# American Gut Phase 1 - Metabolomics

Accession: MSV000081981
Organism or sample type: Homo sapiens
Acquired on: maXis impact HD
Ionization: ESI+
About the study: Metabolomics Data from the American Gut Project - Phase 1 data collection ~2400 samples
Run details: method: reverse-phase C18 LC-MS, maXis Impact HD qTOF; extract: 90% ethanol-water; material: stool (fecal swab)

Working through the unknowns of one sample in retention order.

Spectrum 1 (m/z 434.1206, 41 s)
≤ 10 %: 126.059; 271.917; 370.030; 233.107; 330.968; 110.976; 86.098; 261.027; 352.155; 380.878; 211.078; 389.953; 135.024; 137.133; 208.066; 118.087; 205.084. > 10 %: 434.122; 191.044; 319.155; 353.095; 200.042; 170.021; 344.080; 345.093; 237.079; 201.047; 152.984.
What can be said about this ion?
Small ions: 137.133 C10H17+, 118.087 C5H12NO2+. No confident formula. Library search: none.

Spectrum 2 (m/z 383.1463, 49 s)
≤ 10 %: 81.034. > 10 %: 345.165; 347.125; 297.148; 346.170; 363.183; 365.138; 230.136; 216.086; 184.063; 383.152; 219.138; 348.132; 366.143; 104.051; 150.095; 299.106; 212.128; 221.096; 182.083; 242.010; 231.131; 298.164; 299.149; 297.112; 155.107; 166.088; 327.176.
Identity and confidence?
Best ion formula, uncertain: C20H24NaO6+. Some main peaks are unassigned, so the spectrum may be mixed.

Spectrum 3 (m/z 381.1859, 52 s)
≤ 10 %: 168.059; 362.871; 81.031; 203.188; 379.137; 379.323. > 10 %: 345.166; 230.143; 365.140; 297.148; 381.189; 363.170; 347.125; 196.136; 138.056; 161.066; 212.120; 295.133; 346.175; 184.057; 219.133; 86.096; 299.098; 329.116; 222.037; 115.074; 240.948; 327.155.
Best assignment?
Composition C15H29N2O9+; not identified further. A better scan would help confirm this.
